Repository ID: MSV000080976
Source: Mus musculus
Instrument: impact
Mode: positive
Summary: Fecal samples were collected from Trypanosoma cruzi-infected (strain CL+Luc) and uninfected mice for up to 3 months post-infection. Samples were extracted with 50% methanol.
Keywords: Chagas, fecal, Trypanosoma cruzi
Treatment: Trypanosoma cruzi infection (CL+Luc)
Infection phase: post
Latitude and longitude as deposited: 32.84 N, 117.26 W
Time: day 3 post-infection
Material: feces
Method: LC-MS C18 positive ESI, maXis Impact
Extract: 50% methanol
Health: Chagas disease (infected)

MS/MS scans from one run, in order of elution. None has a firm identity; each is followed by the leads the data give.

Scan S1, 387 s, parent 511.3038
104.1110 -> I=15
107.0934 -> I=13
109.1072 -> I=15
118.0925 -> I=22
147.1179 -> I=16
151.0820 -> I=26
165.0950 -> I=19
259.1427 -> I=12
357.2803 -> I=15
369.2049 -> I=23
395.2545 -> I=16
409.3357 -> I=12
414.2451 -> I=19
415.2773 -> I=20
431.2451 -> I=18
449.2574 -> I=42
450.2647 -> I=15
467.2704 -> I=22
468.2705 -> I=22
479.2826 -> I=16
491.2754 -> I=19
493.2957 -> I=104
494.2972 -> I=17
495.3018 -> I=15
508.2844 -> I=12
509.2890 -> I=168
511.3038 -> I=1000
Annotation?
Best ion formula, uncertain: C29H44NaO6+.

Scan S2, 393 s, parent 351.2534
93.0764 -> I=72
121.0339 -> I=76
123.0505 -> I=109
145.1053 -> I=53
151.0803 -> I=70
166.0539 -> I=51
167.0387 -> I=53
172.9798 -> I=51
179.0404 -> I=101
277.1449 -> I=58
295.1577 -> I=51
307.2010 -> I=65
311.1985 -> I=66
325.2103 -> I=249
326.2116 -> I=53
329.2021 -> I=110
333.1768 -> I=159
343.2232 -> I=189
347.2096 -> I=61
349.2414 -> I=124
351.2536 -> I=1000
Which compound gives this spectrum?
Best ion formula, uncertain: C19H36NaO4+. Another ion of the same compound would help confirm this. Some main peaks are unassigned, so the spectrum may be mixed.

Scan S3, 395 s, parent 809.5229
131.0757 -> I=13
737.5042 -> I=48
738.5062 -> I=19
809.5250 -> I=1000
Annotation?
Best ion formula, uncertain: C39H78NaO15+. Another ion of the same compound would help confirm this. (p = 0.66)

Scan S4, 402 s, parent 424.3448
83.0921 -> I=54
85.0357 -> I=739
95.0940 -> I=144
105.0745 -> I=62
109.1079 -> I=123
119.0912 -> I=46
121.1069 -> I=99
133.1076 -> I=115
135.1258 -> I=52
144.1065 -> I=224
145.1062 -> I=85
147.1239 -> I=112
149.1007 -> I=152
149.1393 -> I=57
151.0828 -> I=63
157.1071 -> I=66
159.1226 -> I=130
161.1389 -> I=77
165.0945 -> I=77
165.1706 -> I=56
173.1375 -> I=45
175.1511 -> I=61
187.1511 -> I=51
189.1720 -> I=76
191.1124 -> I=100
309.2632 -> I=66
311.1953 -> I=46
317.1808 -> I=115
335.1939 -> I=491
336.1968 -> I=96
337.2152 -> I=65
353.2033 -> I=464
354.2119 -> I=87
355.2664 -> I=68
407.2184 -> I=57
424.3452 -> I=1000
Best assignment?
Best ion formula, uncertain: C25H46NO4+. This scan alone may not settle the call. Some main peaks are unassigned, so the spectrum may be mixed.

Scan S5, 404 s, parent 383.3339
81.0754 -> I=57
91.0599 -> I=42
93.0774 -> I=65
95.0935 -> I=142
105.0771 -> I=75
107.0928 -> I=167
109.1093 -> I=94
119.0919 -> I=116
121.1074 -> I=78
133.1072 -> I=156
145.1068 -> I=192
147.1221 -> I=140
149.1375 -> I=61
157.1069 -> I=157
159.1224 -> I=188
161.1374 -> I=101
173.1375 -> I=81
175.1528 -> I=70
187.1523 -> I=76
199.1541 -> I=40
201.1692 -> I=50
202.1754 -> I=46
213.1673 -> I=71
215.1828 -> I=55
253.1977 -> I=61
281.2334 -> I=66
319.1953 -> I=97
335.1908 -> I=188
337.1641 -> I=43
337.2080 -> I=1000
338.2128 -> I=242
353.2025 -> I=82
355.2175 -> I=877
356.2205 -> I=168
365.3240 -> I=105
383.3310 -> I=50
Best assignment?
Best ion formula, uncertain: C27H43O+. This scan alone may not settle the call. Some main peaks are unassigned, so the spectrum may be mixed.

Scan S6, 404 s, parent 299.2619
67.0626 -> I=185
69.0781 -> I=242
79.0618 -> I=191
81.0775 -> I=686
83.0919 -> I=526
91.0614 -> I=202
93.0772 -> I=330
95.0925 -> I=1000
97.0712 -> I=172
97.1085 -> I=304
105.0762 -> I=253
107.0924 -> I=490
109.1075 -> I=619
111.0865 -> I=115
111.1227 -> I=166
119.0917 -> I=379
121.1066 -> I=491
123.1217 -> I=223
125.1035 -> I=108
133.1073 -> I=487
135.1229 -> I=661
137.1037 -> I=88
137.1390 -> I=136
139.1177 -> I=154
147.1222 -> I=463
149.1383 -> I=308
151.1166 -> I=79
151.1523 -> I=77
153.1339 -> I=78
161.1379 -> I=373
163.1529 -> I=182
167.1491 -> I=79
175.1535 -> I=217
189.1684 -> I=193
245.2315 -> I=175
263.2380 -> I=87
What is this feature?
Ion formula C18H35O3+; adduct and structure open. Another ion of the same compound would help confirm this. Some main peaks are unassigned, so the spectrum may be mixed.

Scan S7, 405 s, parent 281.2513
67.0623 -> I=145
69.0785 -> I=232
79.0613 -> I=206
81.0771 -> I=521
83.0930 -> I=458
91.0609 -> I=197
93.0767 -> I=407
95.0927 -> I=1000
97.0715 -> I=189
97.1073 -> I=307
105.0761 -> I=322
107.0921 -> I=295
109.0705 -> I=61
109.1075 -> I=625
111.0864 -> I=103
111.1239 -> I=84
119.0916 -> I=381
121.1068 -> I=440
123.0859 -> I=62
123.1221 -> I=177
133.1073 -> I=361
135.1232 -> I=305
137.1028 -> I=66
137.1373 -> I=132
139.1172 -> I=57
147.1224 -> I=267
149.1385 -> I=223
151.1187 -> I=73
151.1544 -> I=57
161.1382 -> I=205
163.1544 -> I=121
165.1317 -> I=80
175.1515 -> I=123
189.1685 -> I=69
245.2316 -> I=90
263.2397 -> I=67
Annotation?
Ion formula C18H33O2+; adduct and structure open. Some main peaks are unassigned, so the spectrum may be mixed.

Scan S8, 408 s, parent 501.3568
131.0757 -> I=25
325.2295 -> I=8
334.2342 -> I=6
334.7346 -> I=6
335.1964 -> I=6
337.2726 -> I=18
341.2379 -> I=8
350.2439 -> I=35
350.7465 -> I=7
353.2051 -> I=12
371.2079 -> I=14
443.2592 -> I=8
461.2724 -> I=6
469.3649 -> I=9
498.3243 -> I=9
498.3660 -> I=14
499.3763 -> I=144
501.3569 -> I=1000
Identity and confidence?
Best ion formula, uncertain: C29H50NaO5+. Another ion of the same compound would help confirm this.

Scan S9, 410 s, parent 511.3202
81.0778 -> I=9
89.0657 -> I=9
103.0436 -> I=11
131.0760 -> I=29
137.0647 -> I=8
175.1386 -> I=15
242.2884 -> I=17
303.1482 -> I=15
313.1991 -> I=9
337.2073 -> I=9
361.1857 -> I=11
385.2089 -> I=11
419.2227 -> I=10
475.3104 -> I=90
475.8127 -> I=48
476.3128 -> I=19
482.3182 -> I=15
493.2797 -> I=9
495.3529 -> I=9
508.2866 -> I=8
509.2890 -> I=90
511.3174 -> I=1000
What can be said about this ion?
Best ion formula, uncertain: C26H49NaO6P+. Another ion of the same compound would help confirm this.

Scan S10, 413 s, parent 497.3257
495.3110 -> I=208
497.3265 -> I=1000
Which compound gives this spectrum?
Best ion formula, uncertain: C29H46NaO5+. This scan alone may not settle the call.

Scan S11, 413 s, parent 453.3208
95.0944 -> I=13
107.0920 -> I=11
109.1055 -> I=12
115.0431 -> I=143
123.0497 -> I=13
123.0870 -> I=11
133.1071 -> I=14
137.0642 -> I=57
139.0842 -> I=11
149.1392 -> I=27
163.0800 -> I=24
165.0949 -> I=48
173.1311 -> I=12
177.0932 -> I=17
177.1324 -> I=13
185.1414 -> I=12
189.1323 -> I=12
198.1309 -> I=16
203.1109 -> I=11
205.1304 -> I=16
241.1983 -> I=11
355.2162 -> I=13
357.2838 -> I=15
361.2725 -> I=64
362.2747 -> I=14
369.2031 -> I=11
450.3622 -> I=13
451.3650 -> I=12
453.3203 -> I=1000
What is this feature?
Ion formula C24H46NaO6+; adduct and structure open. This scan alone may not settle the call.

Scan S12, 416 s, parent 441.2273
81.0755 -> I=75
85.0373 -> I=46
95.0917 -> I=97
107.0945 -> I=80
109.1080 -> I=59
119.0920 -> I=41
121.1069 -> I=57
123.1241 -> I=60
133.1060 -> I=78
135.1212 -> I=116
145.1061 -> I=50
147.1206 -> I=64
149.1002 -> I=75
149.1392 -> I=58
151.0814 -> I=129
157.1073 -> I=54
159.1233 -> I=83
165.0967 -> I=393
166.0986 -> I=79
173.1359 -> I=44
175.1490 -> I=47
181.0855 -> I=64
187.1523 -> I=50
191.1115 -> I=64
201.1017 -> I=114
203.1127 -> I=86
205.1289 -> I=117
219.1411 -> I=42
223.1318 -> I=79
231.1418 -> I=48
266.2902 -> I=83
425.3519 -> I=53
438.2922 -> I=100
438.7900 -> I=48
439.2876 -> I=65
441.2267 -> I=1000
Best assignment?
Ion formula C24H34NaO6+; adduct and structure open. This scan alone may not settle the call.

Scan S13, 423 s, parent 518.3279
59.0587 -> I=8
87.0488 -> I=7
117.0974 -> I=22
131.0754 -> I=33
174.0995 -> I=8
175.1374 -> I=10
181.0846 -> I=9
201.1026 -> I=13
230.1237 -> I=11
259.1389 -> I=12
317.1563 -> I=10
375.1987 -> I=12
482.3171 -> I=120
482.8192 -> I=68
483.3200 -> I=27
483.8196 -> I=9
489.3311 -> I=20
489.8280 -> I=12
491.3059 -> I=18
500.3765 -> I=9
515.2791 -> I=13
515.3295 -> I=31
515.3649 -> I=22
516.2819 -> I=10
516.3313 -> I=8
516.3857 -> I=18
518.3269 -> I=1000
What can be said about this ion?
Best ion formula, uncertain: C26H49NO7P+. This scan alone may not settle the call.

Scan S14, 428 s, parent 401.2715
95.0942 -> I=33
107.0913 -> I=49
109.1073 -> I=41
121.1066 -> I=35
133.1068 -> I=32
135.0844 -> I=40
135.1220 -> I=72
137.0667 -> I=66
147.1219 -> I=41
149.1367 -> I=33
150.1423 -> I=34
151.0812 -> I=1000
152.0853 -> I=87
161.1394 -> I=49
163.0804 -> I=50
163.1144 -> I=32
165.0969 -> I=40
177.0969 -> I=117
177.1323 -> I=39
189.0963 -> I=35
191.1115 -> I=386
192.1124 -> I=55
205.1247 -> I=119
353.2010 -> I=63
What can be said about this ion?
Best ion formula, uncertain: C25H37O4+. Some main peaks are unassigned, so the spectrum may be mixed.

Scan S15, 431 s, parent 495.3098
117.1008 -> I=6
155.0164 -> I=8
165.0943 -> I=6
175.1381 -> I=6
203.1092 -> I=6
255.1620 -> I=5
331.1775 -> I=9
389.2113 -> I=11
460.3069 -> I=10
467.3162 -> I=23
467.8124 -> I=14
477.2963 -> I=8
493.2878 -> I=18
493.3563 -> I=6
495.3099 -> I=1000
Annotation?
Best ion formula, uncertain: C24H48O8P+. This scan alone may not settle the call.

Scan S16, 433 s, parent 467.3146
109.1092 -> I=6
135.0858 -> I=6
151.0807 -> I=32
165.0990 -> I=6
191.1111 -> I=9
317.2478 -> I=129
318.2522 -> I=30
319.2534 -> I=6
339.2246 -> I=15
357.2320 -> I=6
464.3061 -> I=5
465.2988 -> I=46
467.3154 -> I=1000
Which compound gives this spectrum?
Best ion formula, uncertain: C28H44NaO4+. This scan alone may not settle the call. (p = 0.78)
